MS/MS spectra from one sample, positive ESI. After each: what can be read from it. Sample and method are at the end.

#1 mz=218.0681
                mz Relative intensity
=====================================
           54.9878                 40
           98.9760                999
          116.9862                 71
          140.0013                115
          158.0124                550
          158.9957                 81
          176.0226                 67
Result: Reads as calcium adduct ion (CaC5H17NO4Na+). Retention 10.1 min.

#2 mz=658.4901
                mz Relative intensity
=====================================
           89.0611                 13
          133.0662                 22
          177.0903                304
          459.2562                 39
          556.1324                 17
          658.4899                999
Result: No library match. Tentative formulas, best first: C36H68NO9+ (score 0.17, explains 76%). Retention 3.8 min.

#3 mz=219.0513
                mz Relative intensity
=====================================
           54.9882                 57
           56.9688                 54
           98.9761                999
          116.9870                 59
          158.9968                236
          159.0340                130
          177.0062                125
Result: Likely metal adduct ion. Retention 2.5 min.

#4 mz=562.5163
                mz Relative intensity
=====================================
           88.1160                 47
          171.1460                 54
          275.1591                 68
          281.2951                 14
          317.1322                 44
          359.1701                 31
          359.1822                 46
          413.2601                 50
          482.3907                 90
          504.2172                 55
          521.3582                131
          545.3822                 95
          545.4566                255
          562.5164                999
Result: Tentative composition C34H69NNaO3+. This ion alone may not settle the call. Retention 8.3 min.

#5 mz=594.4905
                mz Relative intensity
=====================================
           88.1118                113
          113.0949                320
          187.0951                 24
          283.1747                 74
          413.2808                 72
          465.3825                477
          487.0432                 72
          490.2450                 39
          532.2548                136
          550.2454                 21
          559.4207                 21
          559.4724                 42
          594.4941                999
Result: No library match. Tentative formulas, best first: C32H68NO8+ (score 0.14, explains 56%). Fragments with one fitting formula: 88.1118 C5H14N+. Retention 3.8 min.

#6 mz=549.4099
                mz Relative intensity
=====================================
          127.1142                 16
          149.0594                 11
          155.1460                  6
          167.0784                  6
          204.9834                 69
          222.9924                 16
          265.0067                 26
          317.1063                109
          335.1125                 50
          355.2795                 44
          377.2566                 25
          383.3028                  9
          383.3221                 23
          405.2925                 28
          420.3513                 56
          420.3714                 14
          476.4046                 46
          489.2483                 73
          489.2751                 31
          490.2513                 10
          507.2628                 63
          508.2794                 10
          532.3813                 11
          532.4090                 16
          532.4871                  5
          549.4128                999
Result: Tentative composition C31H58NaO6+. This ion alone may not settle the call. Retention 10.0 min.

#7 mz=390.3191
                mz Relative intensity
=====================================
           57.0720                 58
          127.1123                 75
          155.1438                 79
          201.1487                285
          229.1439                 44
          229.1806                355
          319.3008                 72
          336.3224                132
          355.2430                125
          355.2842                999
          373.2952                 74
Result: Tentative composition C21H44NO5+. Retention 2.5 min.
Peak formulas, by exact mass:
m/z 373.2952 C21H41O5+
m/z 355.2842 C21H39O4+
m/z 229.1806 C13H25O3+
m/z 201.1487 C11H21O3+
m/z 155.1438 C10H19O+
m/z 127.1123 C8H15O+

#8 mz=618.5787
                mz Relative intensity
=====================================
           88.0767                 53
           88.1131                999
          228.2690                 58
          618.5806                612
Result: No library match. Tentative formulas, best first: C40H76NO3+ (score 0.51, explains 85%). Assuming C40H76NO3+: main product ions: 228.2690 C15H34N+, 88.1131 C5H14N+, 88.0767 C4H10NO+. Retention 8.2 min.

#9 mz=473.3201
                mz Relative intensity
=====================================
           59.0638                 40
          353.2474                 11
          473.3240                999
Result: Tentative composition C24H50KO6+. This ion alone may not settle the call. Retention 2.6 min.

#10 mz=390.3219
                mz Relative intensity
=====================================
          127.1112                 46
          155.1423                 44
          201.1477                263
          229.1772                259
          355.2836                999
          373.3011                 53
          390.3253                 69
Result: Tentative composition C21H44NO5+. Retention 5.6 min.
Peak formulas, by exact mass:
m/z 390.3253 C21H44NO5+ (precursor)
m/z 355.2836 C21H39O4+
m/z 201.1477 C11H21O3+
m/z 155.1423 C10H19O+
m/z 127.1112 C8H15O+

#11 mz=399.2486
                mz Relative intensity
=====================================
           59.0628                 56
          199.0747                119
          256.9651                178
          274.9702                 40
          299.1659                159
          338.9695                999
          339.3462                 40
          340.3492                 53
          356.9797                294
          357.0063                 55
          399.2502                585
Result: Tentative composition C18H40O7P+. Much of the strong signal is not assigned to this ion. Retention 4.5 min.

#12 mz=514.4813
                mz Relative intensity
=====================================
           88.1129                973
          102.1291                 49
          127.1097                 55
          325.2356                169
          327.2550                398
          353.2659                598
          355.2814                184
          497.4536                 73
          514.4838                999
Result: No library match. Formula: undetermined. Fragments with one fitting formula: 102.1291 C6H16N+, 88.1129 C5H14N+. Retention 9.1 min.

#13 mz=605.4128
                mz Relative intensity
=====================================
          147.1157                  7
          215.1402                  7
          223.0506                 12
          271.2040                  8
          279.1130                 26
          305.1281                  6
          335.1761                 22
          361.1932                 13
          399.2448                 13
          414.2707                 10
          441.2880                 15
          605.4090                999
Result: Tentative composition C39H58O3P+. Likely class: Benzene and substituted derivatives. Retention 8.7 min.
Peak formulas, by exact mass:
m/z 605.4090 C39H58O3P+ (precursor)
m/z 361.1932 C21H30O3P+
m/z 335.1761 C19H28O3P+
m/z 305.1281 C17H22O3P+
m/z 279.1130 C15H20O3P+
m/z 223.0506 C11H12O3P+
m/z 147.1157 C11H15+

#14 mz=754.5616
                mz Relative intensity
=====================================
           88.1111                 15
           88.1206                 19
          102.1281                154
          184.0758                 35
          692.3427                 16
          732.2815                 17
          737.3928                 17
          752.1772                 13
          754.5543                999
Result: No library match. Tentative formulas, best first: C46H76NO7+ (score 0.11, explains 53%). Fragments with one fitting formula: 102.1281 C6H16N+, 88.1111 C5H14N+. Retention 5.5 min.

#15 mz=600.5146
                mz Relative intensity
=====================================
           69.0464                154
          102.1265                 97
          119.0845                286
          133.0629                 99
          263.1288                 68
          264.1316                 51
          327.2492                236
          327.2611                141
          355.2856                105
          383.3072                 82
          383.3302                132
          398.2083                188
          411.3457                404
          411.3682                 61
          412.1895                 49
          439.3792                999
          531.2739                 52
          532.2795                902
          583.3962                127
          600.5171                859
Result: Tentative composition C35H70NO6+. Retention 3.0 min.

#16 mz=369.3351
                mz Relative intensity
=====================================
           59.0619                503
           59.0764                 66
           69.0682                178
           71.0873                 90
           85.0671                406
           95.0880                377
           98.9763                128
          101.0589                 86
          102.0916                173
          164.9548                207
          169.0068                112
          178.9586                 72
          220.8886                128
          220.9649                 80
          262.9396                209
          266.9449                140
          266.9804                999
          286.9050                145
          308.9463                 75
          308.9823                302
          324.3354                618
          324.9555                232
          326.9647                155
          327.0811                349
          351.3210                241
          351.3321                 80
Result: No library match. Formula: undetermined. Fragments with one fitting formula: 69.0682 C5H9+, 59.0619 C2H7N2+. Retention 4.0 min.

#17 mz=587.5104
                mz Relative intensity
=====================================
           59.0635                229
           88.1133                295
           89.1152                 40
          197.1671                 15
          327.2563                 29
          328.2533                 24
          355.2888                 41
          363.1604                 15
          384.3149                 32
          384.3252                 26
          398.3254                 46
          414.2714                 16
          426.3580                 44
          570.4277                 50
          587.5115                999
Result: Tentative composition C37H67N2O3+. This ion alone may not settle the call. Retention 8.4 min.
Peak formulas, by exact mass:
m/z 587.5115 C37H67N2O3+ (precursor)
m/z 384.3252 C26H42NO+
m/z 88.1133 C5H14N+

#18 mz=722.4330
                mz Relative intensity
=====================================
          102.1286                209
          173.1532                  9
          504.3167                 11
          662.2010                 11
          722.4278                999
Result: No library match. Tentative formulas, best first: C35H64NO14+ (score 0.11, explains 63%). Fragments with one fitting formula: 102.1286 C6H16N+. Retention 4.6 min.

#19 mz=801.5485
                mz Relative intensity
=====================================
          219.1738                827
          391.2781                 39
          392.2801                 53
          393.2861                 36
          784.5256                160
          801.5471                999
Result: Tentative composition C48H73N4O6+. Retention 6.4 min.
Chance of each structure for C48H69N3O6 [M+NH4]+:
Irganox 3114, CC(C)(C)c1cc(Cn2c(=O)n(Cc3cc(C(C)(C)C)c(O)c(C(C)(C)C)c3)c(=O)n(Cc3cc(C(C)(C)C)c(O)c(C(C)(C)C)c3)c2=O)cc(C(C)(C)C)c1O 0.30
not listed 0.70
Peak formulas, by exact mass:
m/z 801.5471 C48H73N4O6+ (precursor)
m/z 784.5256 C48H70N3O6+
m/z 392.2801 C23H38NO4+
m/z 219.1738 C15H23O+

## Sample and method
Sample origin: Homo sapiens
Method: positive mode
Material: vitreous body
Clinical group: retinal detachment
Dataset: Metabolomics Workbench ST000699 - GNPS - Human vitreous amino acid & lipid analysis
Keywords: Metabolomics Workbench, ST000699, MS analysis
MassIVE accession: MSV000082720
